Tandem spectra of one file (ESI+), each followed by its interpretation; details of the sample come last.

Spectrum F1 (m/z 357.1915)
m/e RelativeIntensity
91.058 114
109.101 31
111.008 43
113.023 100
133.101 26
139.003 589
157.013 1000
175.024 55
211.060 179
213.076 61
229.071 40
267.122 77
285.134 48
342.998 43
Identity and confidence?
Fragments with one fitting formula: 157.013 C6H5O5+, 113.023 C5H5O3+. No confident formula. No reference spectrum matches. Retention time: 501 s.

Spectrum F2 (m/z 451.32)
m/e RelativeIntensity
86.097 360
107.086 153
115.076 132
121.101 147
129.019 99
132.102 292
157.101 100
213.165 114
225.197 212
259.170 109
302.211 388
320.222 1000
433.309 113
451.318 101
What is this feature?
Fragments with one fitting formula: 157.101 C12H13+, 132.102 C6H14NO2+, 129.019 C5H5O4+, 121.101 C9H13+, 115.076 C6H11O2+, 107.086 C8H11+, 86.097 C5H12N+. Often a marker: 86.097 (leucine or isoleucine immonium); isomers are possible. No confident formula. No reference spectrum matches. Retention time: 511 s.

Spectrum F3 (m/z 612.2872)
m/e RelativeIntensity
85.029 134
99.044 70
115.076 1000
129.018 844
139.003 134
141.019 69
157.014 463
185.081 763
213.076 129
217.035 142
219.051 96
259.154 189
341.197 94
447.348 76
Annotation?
Fragments with one fitting formula: 157.014 C6H5O5+, 141.019 C6H5O4+, 115.076 C6H11O2+, 99.044 C5H7O2+, 85.029 C4H5O2+. No confident formula. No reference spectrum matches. Retention time: 527 s.

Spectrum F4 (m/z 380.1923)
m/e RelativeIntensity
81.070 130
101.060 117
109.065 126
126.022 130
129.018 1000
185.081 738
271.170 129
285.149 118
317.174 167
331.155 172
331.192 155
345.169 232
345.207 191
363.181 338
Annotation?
Fragments with one fitting formula: 109.065 C7H9O+, 101.060 C5H9O2+, 81.070 C6H9+. No confident formula. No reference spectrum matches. Retention time: 529 s.

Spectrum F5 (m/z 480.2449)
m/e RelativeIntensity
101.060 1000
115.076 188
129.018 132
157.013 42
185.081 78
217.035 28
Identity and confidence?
Fragments with one fitting formula: 115.076 C6H11O2+, 101.060 C5H9O2+. No confident formula. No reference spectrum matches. Retention time: 545 s.

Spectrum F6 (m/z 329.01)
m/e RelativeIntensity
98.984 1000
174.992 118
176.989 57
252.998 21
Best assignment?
No confident formula. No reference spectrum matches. Retention time: 560 s.

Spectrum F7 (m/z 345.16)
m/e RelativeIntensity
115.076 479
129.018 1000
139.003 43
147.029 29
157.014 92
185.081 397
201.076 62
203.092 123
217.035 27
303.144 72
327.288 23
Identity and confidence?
Fragments with one fitting formula: 129.018 C5H5O4+, 115.076 C6H11O2+. No confident formula. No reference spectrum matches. Retention time: 592 s.

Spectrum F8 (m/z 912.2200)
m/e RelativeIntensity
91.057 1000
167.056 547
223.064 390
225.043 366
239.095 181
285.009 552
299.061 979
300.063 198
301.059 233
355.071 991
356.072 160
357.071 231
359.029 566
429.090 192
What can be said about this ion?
Reads as siloxane background ion. Retention time: 741 s.

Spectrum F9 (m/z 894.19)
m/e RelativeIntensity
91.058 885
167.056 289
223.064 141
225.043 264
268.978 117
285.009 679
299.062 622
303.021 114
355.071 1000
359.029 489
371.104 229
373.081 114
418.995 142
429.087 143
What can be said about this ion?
Reads as siloxane background ion. Retention time: 769 s.

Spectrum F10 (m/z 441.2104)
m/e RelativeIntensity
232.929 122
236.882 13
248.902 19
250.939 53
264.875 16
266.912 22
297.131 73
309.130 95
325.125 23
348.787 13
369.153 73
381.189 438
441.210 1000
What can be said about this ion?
No confident formula. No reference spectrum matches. Retention time: 787 s.

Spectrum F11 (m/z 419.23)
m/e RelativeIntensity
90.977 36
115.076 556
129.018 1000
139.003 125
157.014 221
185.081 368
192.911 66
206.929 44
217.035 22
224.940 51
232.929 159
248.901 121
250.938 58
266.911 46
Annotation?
Fragments with one fitting formula: 157.014 C6H5O5+, 115.076 C6H11O2+. No confident formula. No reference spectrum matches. Retention time: 789 s.

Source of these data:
Source given for the study: environmental samples
Acquired on: Q Exactive
Preparation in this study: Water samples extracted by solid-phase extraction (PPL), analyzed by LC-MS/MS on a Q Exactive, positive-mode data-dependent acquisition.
Extract: solid-phase extraction (PPL)
Setting: coral reef, Moorea
Material: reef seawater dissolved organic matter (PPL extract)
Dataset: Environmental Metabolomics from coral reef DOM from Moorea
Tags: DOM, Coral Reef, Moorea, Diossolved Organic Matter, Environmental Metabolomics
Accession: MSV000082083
